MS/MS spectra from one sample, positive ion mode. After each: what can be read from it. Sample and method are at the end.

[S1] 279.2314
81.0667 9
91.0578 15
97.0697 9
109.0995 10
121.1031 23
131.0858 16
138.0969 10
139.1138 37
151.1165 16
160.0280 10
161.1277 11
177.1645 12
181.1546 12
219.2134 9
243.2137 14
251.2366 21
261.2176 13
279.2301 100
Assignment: Ion formula probably C18H31O2+. Retention 6.2 min.

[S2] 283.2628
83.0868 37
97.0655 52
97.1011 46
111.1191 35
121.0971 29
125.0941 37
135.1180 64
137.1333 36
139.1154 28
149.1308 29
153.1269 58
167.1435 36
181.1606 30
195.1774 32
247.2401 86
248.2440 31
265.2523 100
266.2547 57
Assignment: Composition C18H35O2+; not identified further. A better scan would help confirm this. Retention 6.3 min.

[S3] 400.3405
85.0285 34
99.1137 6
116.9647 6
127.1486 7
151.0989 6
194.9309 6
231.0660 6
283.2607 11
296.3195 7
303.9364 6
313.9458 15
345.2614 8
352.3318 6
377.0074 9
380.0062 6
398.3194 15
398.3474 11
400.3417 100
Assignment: Composition C23H46NO4+; not identified further. A better scan would help confirm this. Retention 6.3 min.

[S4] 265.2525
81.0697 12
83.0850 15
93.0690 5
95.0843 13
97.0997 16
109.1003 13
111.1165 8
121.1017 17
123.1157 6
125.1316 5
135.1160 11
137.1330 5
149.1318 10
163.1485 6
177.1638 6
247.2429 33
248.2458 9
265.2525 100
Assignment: Likely formula C18H34O2 ([M+H-H2O]+, ion C18H33O+). A better scan would help confirm this. Retention 6.3 min.
Peaks:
81.0697 = C6H9+
83.0850 = C6H11+
93.0690 = C7H9+
95.0843 = C7H11+
109.1003 = C8H13+
111.1165 = C8H15+
121.1017 = C9H13+
123.1157 = C9H15+
125.1316 = C9H17+
135.1160 = C10H15+
137.1330 = C10H17+
149.1318 = C11H17+
163.1485 = C12H19+
177.1638 = C13H21+ (C5H12O lost)
265.2525 = precursor

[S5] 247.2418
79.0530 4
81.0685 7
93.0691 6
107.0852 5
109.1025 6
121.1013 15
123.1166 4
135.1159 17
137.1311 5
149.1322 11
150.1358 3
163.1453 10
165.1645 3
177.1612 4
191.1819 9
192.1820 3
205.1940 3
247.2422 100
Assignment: Composition C18H31+; not identified further. A better scan would help confirm this. Retention 6.4 min.
Peaks:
79.0530 = C6H7+
93.0691 = C7H9+
107.0852 = C8H11+
121.1013 = C9H13+
123.1166 = C9H15+
135.1159 = C10H15+
137.1311 = C10H17+
149.1322 = C11H17+ (C7H14 lost)
205.1940 = C15H25+ (C3H6 lost)
247.2422 = precursor

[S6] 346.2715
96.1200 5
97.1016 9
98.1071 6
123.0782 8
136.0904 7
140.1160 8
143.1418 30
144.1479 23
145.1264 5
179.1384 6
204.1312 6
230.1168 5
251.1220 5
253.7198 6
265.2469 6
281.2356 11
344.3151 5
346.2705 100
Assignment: Composition C20H37NNaO2+; not identified further. Another ion of the same compound would help confirm this. Retention 6.4 min.

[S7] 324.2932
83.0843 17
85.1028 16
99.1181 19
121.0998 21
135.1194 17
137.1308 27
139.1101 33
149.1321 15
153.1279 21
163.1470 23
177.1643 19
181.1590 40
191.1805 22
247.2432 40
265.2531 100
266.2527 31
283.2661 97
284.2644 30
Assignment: Formula: undetermined. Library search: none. Retention 6.4 min.

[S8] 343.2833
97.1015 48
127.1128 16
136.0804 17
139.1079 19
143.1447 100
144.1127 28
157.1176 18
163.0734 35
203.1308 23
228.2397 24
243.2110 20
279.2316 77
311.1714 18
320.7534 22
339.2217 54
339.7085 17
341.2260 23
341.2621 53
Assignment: Ion formula probably C20H39O4+. A better scan would help confirm this. Some main peaks are unassigned, so the spectrum may be mixed. Retention 6.4 min.

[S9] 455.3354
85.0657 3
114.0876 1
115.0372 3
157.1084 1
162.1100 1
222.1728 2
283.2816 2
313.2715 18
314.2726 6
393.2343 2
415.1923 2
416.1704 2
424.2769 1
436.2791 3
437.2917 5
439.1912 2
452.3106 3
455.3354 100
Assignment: Ion formula probably C24H48NaO6+. A better scan would help confirm this. Retention 6.4 min.

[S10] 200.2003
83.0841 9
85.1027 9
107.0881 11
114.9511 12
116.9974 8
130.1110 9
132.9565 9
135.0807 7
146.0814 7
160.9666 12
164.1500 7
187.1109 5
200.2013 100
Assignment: Composition C12H26NO+; not identified further. A better scan would help confirm this. Retention 6.4 min.

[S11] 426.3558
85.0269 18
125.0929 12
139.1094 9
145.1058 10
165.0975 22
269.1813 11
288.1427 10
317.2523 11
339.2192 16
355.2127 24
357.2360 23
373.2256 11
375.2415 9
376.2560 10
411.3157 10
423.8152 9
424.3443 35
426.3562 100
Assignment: Ion formula probably C25H48NO4+. A better scan would help confirm this. Some main peaks are unassigned, so the spectrum may be mixed. Retention 6.5 min.

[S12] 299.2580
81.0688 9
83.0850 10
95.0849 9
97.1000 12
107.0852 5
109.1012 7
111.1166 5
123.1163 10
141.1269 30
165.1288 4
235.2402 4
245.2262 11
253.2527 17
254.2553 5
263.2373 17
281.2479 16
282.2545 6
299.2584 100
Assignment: Likely formula C18H34O3 ([M+H]+, ion C18H35O3+). Likely class: Fatty Acyls. Retention 6.5 min.
Peaks:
81.0688 = C6H9+
83.0850 = C6H11+
95.0849 = C7H11+
97.1000 = C7H13+
107.0852 = C8H11+
109.1012 = C8H13+
111.1166 = C8H15+
123.1163 = C9H15+
141.1269 = C9H17O+
245.2262 = C18H29+ (3 H2O lost)
253.2527 = C17H33O+ (CH2O2 lost)
299.2584 = precursor
Candidates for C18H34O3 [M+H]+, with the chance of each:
10-Oxooctadecanoic acid, CCCCCCCCC(=O)CCCCCCCCC(=O)O 0.26
FA 18:1+1O, CCCCCCCCC1OC1CCCCCCCC(=O)O 0.05
not listed 0.69

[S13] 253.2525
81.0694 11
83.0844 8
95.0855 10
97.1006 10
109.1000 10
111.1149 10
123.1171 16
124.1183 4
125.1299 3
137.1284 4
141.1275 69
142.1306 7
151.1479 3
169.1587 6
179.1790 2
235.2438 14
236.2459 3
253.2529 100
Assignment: Likely formula C17H32O ([M+H]+, ion C17H33O+). Retention 6.5 min.
Peaks:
81.0694 = C6H9+
83.0844 = C6H11+
95.0855 = C7H11+
97.1006 = C7H13+
109.1000 = C8H13+
123.1171 = C9H15+
141.1275 = C9H17O+
151.1479 = C11H19+
169.1587 = C11H21O+ (C6H12 lost)
253.2529 = precursor

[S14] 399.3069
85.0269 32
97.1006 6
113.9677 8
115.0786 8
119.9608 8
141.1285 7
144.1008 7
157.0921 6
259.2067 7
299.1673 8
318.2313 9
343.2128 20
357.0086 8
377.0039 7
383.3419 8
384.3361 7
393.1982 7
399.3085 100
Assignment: Fragments with one fitting formula: 97.1006 C7H13+. Formula: undetermined. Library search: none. Retention 6.5 min.

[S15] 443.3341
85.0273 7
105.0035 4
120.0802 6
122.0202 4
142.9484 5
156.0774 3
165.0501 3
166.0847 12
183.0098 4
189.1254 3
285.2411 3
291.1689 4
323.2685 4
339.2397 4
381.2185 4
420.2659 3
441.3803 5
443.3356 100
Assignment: Fragments with one fitting formula: 120.0802 C8H10N+. Commonly read as 120.0802 (phenylalanine immonium), though other structures fit. Formula: undetermined. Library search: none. Retention 6.6 min.

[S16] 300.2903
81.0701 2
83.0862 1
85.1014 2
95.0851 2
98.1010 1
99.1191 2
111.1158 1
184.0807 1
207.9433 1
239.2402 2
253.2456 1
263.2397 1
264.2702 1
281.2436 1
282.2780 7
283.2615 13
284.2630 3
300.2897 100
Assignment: [M+H]+ of C18H37NO2; probably Palmitoylethanolamide, CCCCCCCCCCCCCCCC(=O)NCCO or a near isomer. Retention 6.6 min.
Peaks:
81.0701 = C6H9+
83.0862 = C6H11+
85.1014 = C6H13+
95.0851 = C7H11+
111.1158 = C8H15+
282.2780 = C18H36NO+ (H2O lost)
283.2615 = C18H35O2+ (NH3 lost)
300.2897 = precursor
Candidates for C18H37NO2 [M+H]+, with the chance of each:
Palmitoylethanolamide, CCCCCCCCCCCCCCCC(=O)NCCO 0.26
not listed 0.74

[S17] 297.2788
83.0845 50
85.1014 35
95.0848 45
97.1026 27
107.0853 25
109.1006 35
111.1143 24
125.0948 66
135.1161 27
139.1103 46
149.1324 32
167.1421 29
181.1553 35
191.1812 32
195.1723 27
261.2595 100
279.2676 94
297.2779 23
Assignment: Composition C19H37O2+; not identified further. A better scan would help confirm this. Retention 6.6 min.
Peaks:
83.0845 = C6H11+
85.1014 = C6H13+
95.0848 = C7H11+
107.0853 = C8H11+
109.1006 = C8H13+
125.0948 = C8H13O+
135.1161 = C10H15+
139.1103 = C9H15O+
149.1324 = C11H17+
167.1421 = C11H19O+
279.2676 = C19H35O+ (H2O lost)
297.2779 = precursor

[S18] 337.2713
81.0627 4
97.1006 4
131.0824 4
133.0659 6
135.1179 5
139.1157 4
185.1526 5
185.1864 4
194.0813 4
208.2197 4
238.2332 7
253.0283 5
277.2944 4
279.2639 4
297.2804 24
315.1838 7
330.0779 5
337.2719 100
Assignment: Fragments with one fitting formula: 97.1006 C7H13+. Formula: undetermined. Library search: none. Retention 6.7 min.

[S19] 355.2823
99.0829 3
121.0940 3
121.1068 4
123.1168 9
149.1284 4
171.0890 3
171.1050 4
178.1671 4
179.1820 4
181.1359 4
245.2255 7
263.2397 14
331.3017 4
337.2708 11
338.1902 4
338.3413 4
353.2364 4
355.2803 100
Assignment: Ion formula probably C19H40NaO4+. Another ion of the same compound would help confirm this. Retention 6.7 min.

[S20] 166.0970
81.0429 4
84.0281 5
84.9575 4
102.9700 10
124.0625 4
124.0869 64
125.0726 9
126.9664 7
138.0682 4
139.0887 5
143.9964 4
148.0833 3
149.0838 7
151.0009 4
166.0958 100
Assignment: Likely formula C8H11N3O ([M+H]+, ion C8H12N3O+). A better scan would help confirm this. Retention 6.7 min.
Peaks:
124.0869 = C6H10N3+ (C2H2O lost)
166.0958 = precursor
Candidates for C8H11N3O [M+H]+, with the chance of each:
N-(4,6-dimethylpyrimidin-2-yl)acetamide, CC(=O)Nc1nc(C)cc(C)n1 0.30
not listed 0.70

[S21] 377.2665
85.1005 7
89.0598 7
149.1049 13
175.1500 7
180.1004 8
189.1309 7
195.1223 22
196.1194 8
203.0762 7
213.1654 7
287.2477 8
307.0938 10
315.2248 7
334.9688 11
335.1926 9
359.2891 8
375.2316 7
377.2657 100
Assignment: Ion formula probably C21H38NaO4+. A better scan would help confirm this. Retention 6.7 min.

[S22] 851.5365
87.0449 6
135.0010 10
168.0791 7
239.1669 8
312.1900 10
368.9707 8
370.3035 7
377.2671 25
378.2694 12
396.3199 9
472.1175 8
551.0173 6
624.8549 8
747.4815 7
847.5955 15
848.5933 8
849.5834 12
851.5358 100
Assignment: Formula: undetermined. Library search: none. Retention 6.7 min.

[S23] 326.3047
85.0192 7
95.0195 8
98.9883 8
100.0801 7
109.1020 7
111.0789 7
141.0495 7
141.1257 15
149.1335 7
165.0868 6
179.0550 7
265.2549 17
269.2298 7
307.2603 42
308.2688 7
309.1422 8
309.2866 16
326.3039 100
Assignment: Ion formula probably C20H40NO2+. Retention 6.8 min.

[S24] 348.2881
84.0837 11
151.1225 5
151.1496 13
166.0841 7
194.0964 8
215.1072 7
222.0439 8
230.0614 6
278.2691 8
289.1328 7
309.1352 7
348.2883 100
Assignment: Ion formula probably C22H38NO2+. A better scan would help confirm this. Retention 6.8 min.

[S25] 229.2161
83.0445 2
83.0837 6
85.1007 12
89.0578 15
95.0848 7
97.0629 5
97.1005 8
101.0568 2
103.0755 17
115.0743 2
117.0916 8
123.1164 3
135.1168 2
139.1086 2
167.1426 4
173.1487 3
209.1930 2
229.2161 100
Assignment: Composition C14H29O2+; not identified further. Likely class: Fatty Acyls. A better scan would help confirm this. Retention 6.8 min.
Peaks:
85.1007 = C6H13+
95.0848 = C7H11+
97.1005 = C7H13+
103.0755 = C5H11O2+
115.0743 = C6H11O2+
123.1164 = C9H15+
167.1426 = C11H19O+ (C3H10O lost)
229.2161 = precursor

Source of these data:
Species: Homo sapiens
MS platform: impact
Sample metadata: extract: ethanol-water (9:1); method: C18 reverse phase, ESI positive, Maxis Impact HD; clinical group: healthy; time: day 12; material: feces
Title: Malawi Legume Study
Tags: Stool, metabolomics
MassIVE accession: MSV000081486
